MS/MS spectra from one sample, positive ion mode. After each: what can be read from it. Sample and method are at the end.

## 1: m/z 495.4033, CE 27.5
57.0706 = 318 "C4H9+"
69.0704 = 233 "C5H9+"
71.0860 = 234 "C5H11+"
81.0702 = 176 "C6H9+"
95.0856 = 155 "C7H11+"
125.0593 = 140 "C7H9O2+"
127.0748 = 198 "C7H11O2+"
139.0750 = 999 "C8H11O2+"
445.3646 = 241
477.3914 = 755
-> Likely formula C30H54O5 ([M+H]+, ion C30H55O5+). Estimated probability 0.86.

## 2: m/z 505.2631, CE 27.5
69.0704 = 391 "C5H9+"
81.0702 = 999 "C6H9+"
93.0700 = 538 "C7H9+"
95.0856 = 678 "C7H11+"
105.0699 = 548 "C8H9+"
107.0855 = 651 "C8H11+"
109.1011 = 425 "C8H13+"
119.0853 = 763 "C9H11+"
133.1008 = 380 "C10H13+"
135.1164 = 404 "C10H15+"
-> Likely formula C24H40O11 ([M+H]+, ion C24H41O11+). Estimated probability 0.89.

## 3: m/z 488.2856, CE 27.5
85.0287 = 184 "C4H5O2+"
93.0700 = 81 "C7H9+"
97.0649 = 999 "C6H9O+"
105.0699 = 90 "C8H9+"
107.0855 = 100 "C8H11+"
119.0854 = 109 "C9H11+"
129.0906 = 101 "C7H13O2+"
133.1008 = 79 "C10H13+"
291.1942 = 117 "C18H27O3+ (C6H15NO6 lost)"
309.2047 = 228 "C18H29O4+ (C6H13NO5 lost)"
-> Likely formula C24H38O9 ([M+NH4]+, ion C24H42NO9+). Estimated probability 0.76.

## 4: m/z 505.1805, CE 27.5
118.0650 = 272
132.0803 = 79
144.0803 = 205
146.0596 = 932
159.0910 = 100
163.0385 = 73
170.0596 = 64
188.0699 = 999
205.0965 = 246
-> Tentative formulas, best first: C24H29N2O10+, score 0.71. If C24H29N2O10+: main product ions: 205.0965 C11H13N2O2+, 188.0699 C11H10NO2+, 170.0596 C11H8NO+, 163.0385 C9H7O3+, 159.0910 C10H11N2+, 146.0596 C9H8NO+, 144.0803 C10H10N+, 132.0803 C9H10N+, 118.0650 C8H8N+. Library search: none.

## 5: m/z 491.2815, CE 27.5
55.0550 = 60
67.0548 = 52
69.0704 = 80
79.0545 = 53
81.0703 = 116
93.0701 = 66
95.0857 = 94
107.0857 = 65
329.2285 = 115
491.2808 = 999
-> Precursor loses C6H10O5 to 329.2285. Fragments with one fitting formula: 107.0857 C8H11+, 95.0857 C7H11+, 93.0701 C7H9+, 81.0703 C6H9+, 79.0545 C6H7+, 69.0704 C5H9+. Tentative formulas, best first: C28H43O5S+, score 0.31; C22H44NaO10+, score 0.09. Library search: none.

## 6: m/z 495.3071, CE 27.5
67.0548 = 14 "C5H7+"
81.0703 = 16 "C6H9+"
93.0702 = 42 "C7H9+"
95.0860 = 12 "C7H11+"
107.0852 = 15 "C8H11+"
119.0860 = 12 "C9H11+"
121.1013 = 16 "C9H13+"
133.1010 = 16 "C10H13+"
145.1007 = 13 "C11H13+"
495.3065 = 999 "precursor"
-> Ion formula probably C29H44NaO5+. Estimated probability 0.72.

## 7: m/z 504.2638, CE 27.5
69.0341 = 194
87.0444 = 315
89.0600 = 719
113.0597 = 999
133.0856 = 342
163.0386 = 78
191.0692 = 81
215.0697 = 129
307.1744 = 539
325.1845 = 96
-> Tentative formulas, best first: C20H42NO13+, score 0.88. Top candidate: [M+NH4]+ of C20H38O13. If C20H42NO13+: assigned ions: 325.1845 C14H29O8+, 307.1744 C14H27O7+, 215.0697 C13H11O3+, 191.0692 C11H11O3+, 163.0386 C9H7O3+, 133.0856 C6H13O3+, 113.0597 C6H9O2+, 89.0600 C4H9O2+, 87.0444 C4H7O2+, 69.0341 C4H5O+. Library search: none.

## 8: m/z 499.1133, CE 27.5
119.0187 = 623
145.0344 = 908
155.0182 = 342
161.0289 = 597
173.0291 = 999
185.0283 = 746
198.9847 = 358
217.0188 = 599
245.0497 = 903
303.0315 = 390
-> No confident formula. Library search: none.

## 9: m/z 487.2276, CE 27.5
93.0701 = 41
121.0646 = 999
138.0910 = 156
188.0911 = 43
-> Tentative formulas, best first: C22H35N2O10+, score 0.59. If C22H35N2O10+: fragment formulas: 188.0911 C8H14NO4+, 138.0910 C8H12NO+, 121.0646 C8H9O+, 93.0701 C7H9+. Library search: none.

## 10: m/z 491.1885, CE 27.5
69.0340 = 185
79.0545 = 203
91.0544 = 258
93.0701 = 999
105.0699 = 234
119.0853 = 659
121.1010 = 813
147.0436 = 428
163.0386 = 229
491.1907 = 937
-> Fragments with one fitting formula: 121.1010 C9H13+, 119.0853 C9H11+, 105.0699 C8H9+, 93.0701 C7H9+, 91.0544 C7H7+, 79.0545 C6H7+, 69.0340 C4H5O+. Tentative formulas, best first: C25H31O10+, score 0.15. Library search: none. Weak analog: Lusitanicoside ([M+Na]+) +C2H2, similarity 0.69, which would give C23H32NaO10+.

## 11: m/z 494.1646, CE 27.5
55.0550 = 135 "C4H7+"
67.0548 = 179 "C5H7+"
79.0547 = 203 "C6H7+"
81.0339 = 217 "C5H5O+"
81.0702 = 208 "C6H9+"
85.0287 = 210 "C4H5O2+"
91.0544 = 173 "C7H7+"
93.0701 = 194 "C7H9+"
95.0857 = 186 "C7H11+"
107.0492 = 999 "C7H7O+"
-> Ion formula probably C23H28NO11+. Estimated probability 0.57.

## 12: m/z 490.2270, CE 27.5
57.0342 = 150 "C3H5O+"
71.0497 = 874 "C4H7O+"
83.0496 = 65 "C5H7O+"
85.0288 = 999 "C4H5O2+"
124.0516 = 40
129.0544 = 267 "C6H9O3+"
147.0648 = 134 "C6H11O4+"
165.0905 = 63 "C10H13O2+"
-> [M+NH4]+ of C22H32O11; a weak lead is Eugenol rutinoside, C=CCc1ccc(OC2OC(COC3OC(C)C(O)C(O)C3O)C(O)C(O)C2O)c(OC)c1 or something close to it. Estimated probability 0.52.
Candidates for C22H32O11 [M+NH4]+, with the chance of each: Eugenol rutinoside, C=CCc1ccc(OC2OC(COC3OC(C)C(O)C(O)C3O)C(O)C(O)C2O)c(OC)c1 0.35 | not listed 0.65

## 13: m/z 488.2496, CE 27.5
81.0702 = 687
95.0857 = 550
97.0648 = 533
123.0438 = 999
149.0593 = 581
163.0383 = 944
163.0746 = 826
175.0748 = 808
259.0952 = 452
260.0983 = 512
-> Fragments with one fitting formula: 123.0438 C7H7O2+, 97.0648 C6H9O+, 95.0857 C7H11+, 81.0702 C6H9+. No confident formula. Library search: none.

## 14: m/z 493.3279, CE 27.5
79.0544 = 20 "C6H7+"
81.0704 = 20 "C6H9+"
92.0872 = 27
93.0701 = 22 "C7H9+"
95.0857 = 25 "C7H11+"
107.0856 = 20 "C8H11+"
119.0859 = 18 "C9H11+"
147.1171 = 19 "C11H15+"
395.4184 = 19
493.3280 = 999 "precursor"
-> Likely formula C30H46O4 ([M+Na]+, ion C30H46NaO4+). Estimated probability 0.82.
Candidates for C30H46O4 [M+Na]+, with the chance of each: enoxolone, CC1(C(=O)O)CCC2(C)CCC3(C)C(=CC(=O)C4C5(C)CCC(O)C(C)(C)C5CCC43C)C2C1 0.13 | Obtusilin, CC1CCC2(C(=O)O)CCC3(C)C(=CC(=O)C4C5(C)CCC(O)C(C)(C)C5CCC43C)C2C1C 0.05 | 11-Keto-beta-boswellic acid, CC1CCC2(C)CCC3(C)C(=CC(=O)C4C5(C)CCC(O)C(C)(C(=O)O)C5CCC43C)C2C1C 0.05 | not listed 0.77

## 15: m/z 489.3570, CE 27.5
105.0700 = 558 "C8H9+"
107.0856 = 660 "C8H11+"
119.0854 = 999 "C9H11+"
121.1010 = 584 "C9H13+"
133.1009 = 605 "C10H13+"
145.1009 = 615 "C11H13+"
147.1165 = 961 "C11H15+"
187.1475 = 645 "C14H19+"
201.1632 = 972 "C15H21+"
205.1581 = 719 "C14H21O+"
-> Likely formula C30H48O5 ([M+H]+, ion C30H49O5+). Likely class: Prenol lipids. Estimated probability 0.97.
Candidates for C30H48O5 [M+H]+, with the chance of each: euscaphic acid, CC1CCC2(C(=O)O)CCC3(C)C(=CCC4C5(C)CC(O)C(O)C(C)(C)C5CCC43C)C2C1(C)O 0.11 | Asiatic Acid, CC1CCC2(C(=O)O)CCC3(C)C(=CCC4C5(C)CC(O)C(O)C(C)(CO)C5CCC43C)C2C1C 0.09 | CC1CC(C(=O)O)C2CCC3(C)C(=CCC4C5(C)CC(O)C(O)C(C)(CO)C5CCC43C)C2C1C 0.05 | CC1CCC2(C(=O)O)CCC3(C)C(=CCC4C5(C)CCC(O)(O)C(C)(CO)C5CCC43C)C2C1C 0.03 | arjunic acid, CC1(C)CCC2(C(=O)O)CCC3(C)C(=CCC4C5(C)CC(O)C(O)C(C)(C)C5CCC43C)C2C1O 0.03 | not listed 0.69

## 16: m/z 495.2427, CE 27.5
67.0548 = 271 "C5H7+"
69.0340 = 655 "C4H5O+"
81.0702 = 815 "C6H9+"
85.0287 = 261 "C4H5O2+"
93.0701 = 239 "C7H9+"
95.0857 = 973 "C7H11+"
109.1011 = 309 "C8H13+"
123.1166 = 999 "C9H15+"
151.1113 = 300 "C10H15O+"
169.1217 = 243 "C10H17O2+"
-> Likely formula C22H38O12 ([M+H]+, ion C22H39O12+). Estimated probability 0.86.

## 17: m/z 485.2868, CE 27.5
57.0341 = 117 "C3H5O+"
57.0706 = 513 "C4H9+"
67.0549 = 122 "C5H7+"
71.0860 = 297 "C5H11+"
81.0703 = 183 "C6H9+"
85.1017 = 145 "C6H13+"
95.0856 = 201 "C7H11+"
98.9842 = 395 "H4O4P+"
155.0096 = 143 "C3H8O5P+"
313.2727 = 999 "C19H37O3+ (C3H9O6P lost)"
-> A weak lead: LPG 16:0, C22H45O9P, [M+H]+. Estimated probability 0.67.

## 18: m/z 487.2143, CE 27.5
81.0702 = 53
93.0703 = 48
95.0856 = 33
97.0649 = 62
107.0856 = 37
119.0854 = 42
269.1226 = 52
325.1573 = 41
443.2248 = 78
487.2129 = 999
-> Precursor loses CO2 to 443.2248. Fragments with one fitting formula: 119.0854 C9H11+, 107.0856 C8H11+, 97.0649 C6H9O+, 95.0856 C7H11+, 93.0703 C7H9+, 81.0702 C6H9+. Tentative formulas, best first: C21H36NaO11+, score 0.37. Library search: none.

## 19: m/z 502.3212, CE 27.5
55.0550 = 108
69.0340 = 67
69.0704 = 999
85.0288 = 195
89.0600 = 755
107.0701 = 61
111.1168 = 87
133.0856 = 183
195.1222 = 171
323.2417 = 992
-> Fragments with one fitting formula: 133.0856 C6H13O3+, 111.1168 C8H15+, 107.0701 C4H11O3+, 89.0600 C4H9O2+, 85.0288 C4H5O2+, 69.0704 C5H9+, 69.0340 C4H5O+. Tentative formulas, best first: C22H48NO11+, score 0.49. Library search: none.

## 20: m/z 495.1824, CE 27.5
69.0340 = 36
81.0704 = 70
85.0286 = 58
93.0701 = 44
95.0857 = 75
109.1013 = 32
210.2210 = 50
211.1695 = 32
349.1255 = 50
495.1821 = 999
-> Precursor loses C6H10O4 to 349.1255. Fragments with one fitting formula: 109.1013 C8H13+, 95.0857 C7H11+, 93.0701 C7H9+, 85.0286 C4H5O2+, 81.0704 C6H9+, 69.0340 C4H5O+. No confident formula. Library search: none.

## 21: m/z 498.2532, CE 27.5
59.0498 = 248 "C3H7O+"
69.0340 = 364 "C4H5O+"
81.0702 = 382 "C6H9+"
85.0288 = 254 "C4H5O2+"
87.0444 = 388 "C4H7O2+"
93.0700 = 999 "C7H9+"
111.0804 = 587 "C7H11O+"
151.1112 = 336 "C10H15O+"
169.1218 = 516 "C10H17O2+"
187.1321 = 509 "C10H19O3+"
-> Likely formula C21H36O12 ([M+NH4]+, ion C21H40NO12+). Estimated probability 0.81.

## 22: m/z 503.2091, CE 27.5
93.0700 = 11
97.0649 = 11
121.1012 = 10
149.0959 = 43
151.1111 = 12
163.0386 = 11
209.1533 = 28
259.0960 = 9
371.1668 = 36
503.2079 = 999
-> Precursor loses C5H8O4 to 371.1668. Fragments with one fitting formula: 149.0959 C10H13O+, 121.1012 C9H13+, 97.0649 C6H9O+, 93.0700 C7H9+. No confident formula. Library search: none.

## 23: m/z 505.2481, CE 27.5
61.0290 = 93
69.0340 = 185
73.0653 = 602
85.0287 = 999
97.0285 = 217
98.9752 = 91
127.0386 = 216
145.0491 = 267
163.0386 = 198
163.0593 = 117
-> Fragments with one fitting formula: 127.0386 C6H7O3+, 97.0285 C5H5O2+, 85.0287 C4H5O2+, 73.0653 C4H9O+, 69.0340 C4H5O+. No confident formula. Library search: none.

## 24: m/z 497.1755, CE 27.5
69.0704 = 733 "C5H9+"
97.0649 = 123 "C6H9O+"
150.0545 = 731 "C8H8NO2+"
166.0493 = 287 "C8H8NO3+"
218.1168 = 249 "C13H16NO2+"
228.1012 = 174 "C14H14NO2+"
246.1116 = 176 "C14H16NO3+"
287.1020 = 107 "C15H15N2O4+"
317.1120 = 275 "C16H17N2O5+ (C6H12O6 lost)"
335.1223 = 999 "C16H19N2O6+ (C6H10O5 lost)"
-> Ion formula probably C22H29N2O11+. Estimated probability 0.76.

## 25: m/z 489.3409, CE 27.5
69.0704 = 583 "C5H9+"
81.0703 = 735 "C6H9+"
83.0859 = 362 "C6H11+"
93.0700 = 400 "C7H9+"
95.0857 = 999 "C7H11+"
107.0856 = 394 "C8H11+"
109.1012 = 355 "C8H13+"
111.0804 = 338 "C7H11O+"
123.1165 = 308 "C9H15+"
291.2671 = 356 "C20H35O+ (C6H14O7 lost)"
-> Likely formula C26H48O8 ([M+H]+, ion C26H49O8+). Estimated probability 0.75.

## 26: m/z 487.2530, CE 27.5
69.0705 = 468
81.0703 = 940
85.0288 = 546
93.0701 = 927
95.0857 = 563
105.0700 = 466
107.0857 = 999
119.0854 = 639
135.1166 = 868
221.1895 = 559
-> Tentative formulas, best first: C24H39O10+, score 0.77. If C24H39O10+: fragments: 221.1895 C15H25O+, 135.1166 C10H15+, 119.0854 C9H11+, 107.0857 C8H11+, 105.0700 C8H9+, 95.0857 C7H11+, 93.0701 C7H9+, 85.0288 C4H5O2+, 81.0703 C6H9+, 69.0705 C5H9+. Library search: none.

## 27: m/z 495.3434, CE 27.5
68.9795 = 7
81.0704 = 10 "C6H9+"
95.0853 = 8 "C7H11+"
121.1013 = 8 "C9H13+"
139.1046 = 8
201.1609 = 7
206.1048 = 8
427.6542 = 7
495.3435 = 999 "precursor"
-> Ion formula probably C30H48NaO4+. Estimated probability 0.87.
Candidates for C30H48O4 [M+Na]+, with the chance of each: (3beta,23xi)-3,23-Dihydroxycycloart-24-en-26-oic acid, CC(=CC(O)CC(C)C1CCC2(C)C3CCC4C(C)(C)C(O)CCC45CC35CCC12C)C(=O)O 0.12 | CC(=CCCC(C)C1CC(O)C2(C)C3CCC4C(C)(C)C(O)CCC45CC35CCC12C)C(=O)O 0.04 | 27-Hydroxyisomangiferolic acid, CC(CCC=C(CO)C(=O)O)C1CCC2(C)C3CCC4C(C)(C)C(O)CCC45CC35CCC12C 0.04 | not listed 0.80

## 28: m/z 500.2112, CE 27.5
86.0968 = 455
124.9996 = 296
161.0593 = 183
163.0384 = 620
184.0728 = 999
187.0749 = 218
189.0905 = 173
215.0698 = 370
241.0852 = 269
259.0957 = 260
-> Tentative formulas, best first: C23H34NO11+, score 0.83. If C23H34NO11+: assigned ions: 259.0957 C15H15O4+, 241.0852 C15H13O3+, 215.0698 C13H11O3+, 189.0905 C12H13O2+, 187.0749 C12H11O2+, 163.0384 C9H7O3+, 161.0593 C10H9O2+. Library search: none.

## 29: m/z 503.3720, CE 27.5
55.0550 = 576 "C4H7+"
57.0706 = 204 "C4H9+"
69.0704 = 420 "C5H9+"
79.0546 = 183 "C6H7+"
81.0339 = 999 "C5H5O+"
83.0859 = 427 "C6H11+"
91.0545 = 274 "C7H7+"
95.0494 = 207 "C6H7O+"
193.1218 = 194 "C12H17O2+"
503.3715 = 890 "precursor"
-> Ion formula probably C31H51O5+. Estimated probability 0.90.

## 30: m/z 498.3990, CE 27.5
57.0705 = 544 "C4H9+"
71.0860 = 302 "C5H11+"
85.1014 = 198 "C6H13+"
89.0599 = 999 "C4H9O2+"
133.0854 = 260 "C6H13O3+"
177.1120 = 114 "C8H17O4+"
243.2316 = 42 "C15H31O2+"
287.2573 = 69
327.1993 = 121
481.3708 = 264
-> [M+NH4]+ of C25H52O8; a weak lead is CCCCCCCCCCCOCCOCCOCCOCCOCCOCCOCCO or something close to it. Likely class: Organooxygen compounds. Estimated probability 0.52.
Candidates for C25H52O8 [M+NH4]+, with the chance of each: CCCCCCCCCCOCC(C)OCCOCCOCCOCCOCCOCCO 0.30 | CCCCCCCCCCCOCCOCCOCCOCCOCCOCCOCCO 0.12 | not listed 0.58

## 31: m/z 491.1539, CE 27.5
81.0702 = 55 "C6H9+"
93.0700 = 63 "C7H9+"
132.0564 = 57
133.0644 = 91 "C9H9O+"
135.0433 = 58 "C8H7O2+"
154.0255 = 55
268.0718 = 520 "C16H12O4+•"
296.0668 = 373 "C17H12O5+•"
314.0771 = 151 "C17H14O6+•"
329.1006 = 999 "C18H17O6+ (C6H10O5 lost)"
-> [M+H]+ of C24H26O11; a weak lead is 4',5,6-Trimethylscutellarein 7-glucoside, COc1ccc(-c2cc(=O)c3c(OC)c(OC)c(OC4OC(CO)C(O)C(O)C4O)cc3o2)cc1 or something close to it. Likely class: Flavonoids. Estimated probability 0.52.

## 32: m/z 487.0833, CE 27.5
97.0649 = 397 "C6H9O+"
163.0383 = 189 "C9H7O3+"
173.0227 = 106
185.0415 = 127 "C6H10NaO5+"
215.0697 = 195 "C13H11O3+"
217.0854 = 94 "C13H13O3+"
259.0954 = 419 "C15H15O4+"
260.0986 = 172
324.0231 = 113 "C15H9NaO7+•"
487.0835 = 999 "precursor"
-> Likely formula C21H20O12 ([M+Na]+, ion C21H20NaO12+). Estimated probability 0.75.
Candidates for C21H20O12 [M+Na]+, with the chance of each: Hyperoside, O=c1c(OC2OC(CO)C(O)C(O)C2O)c(-c2ccc(O)c(O)c2)oc2cc(O)cc(O)c12 0.26 | O=c1c(O)c(-c2ccc(O)c(OC3OCC(O)C(O)C3(O)CO)c2)oc2cc(O)cc(O)c12 0.03 | O=c1cc2oc(-c3ccc(O)c(O)c3)c(OC3OC(CO)C(O)C(O)C3O)c(O)c-2c(O)c1 0.03 | not listed 0.68

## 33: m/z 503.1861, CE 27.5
69.0340 = 243 "C4H5O+"
81.0338 = 186 "C5H5O+"
85.0288 = 190 "C4H5O2+"
95.0493 = 304 "C6H7O+"
97.0286 = 95 "C5H5O2+"
99.0441 = 110 "C5H7O2+"
207.0757 = 999 "C10H11N2O3+"
209.1527 = 96 "C13H21O2+"
323.1223 = 238 "C15H19N2O6+ (C6H12O6 lost)"
341.1329 = 524 "C15H21N2O7+ (C6H10O5 lost)"
-> Likely formula C21H30N2O12 ([M+H]+, ion C21H31N2O12+). Estimated probability 0.89.

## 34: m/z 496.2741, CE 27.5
69.0341 = 117 "C4H5O+"
79.0546 = 68 "C6H7+"
81.0703 = 999 "C6H9+"
85.0287 = 730 "C4H5O2+"
95.0857 = 182 "C7H11+"
97.0285 = 165 "C5H5O2+"
127.0387 = 159 "C6H7O3+"
137.1321 = 153 "C10H17+"
145.0491 = 221 "C6H9O4+"
163.0595 = 102 "C6H11O5+"
-> [M+NH4]+ of C22H38O11; a weak lead is Jasminoside N, CC(C)=CCCC(C)=CCOC1OC(COC2OC(CO)C(O)C(O)C2O)C(O)C(O)C1O or something close to it. Likely class: Prenol lipids. Estimated probability 0.51.
Candidates for C22H38O11 [M+NH4]+, with the chance of each: Jasminoside N, CC(C)=CCCC(C)=CCOC1OC(COC2OC(CO)C(O)C(O)C2O)C(O)C(O)C1O 0.12 | C=CC(C)(CCC=C(C)C)OC1OC(CO)C(OC2OC(CO)C(O)C(O)C2O)C(O)C1O 0.09 | CC(C)=CCCC(C)=CCOC1OC(CO)C(OC2OC(CO)C(O)C(O)C2O)C(O)C1O 0.06 | C=CC(C)(CCC=C(C)C)OC1OC(COC2OC(CO)C(O)C(O)C2O)C(O)C(O)C1O (in silico) 0.03 | not listed 0.70

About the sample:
Species named by the depositors: Nerium oleander
MS platform: Q Exactive
Data set: Reference metabolome of Nerium oleander, several tissues, redundant spectra removed
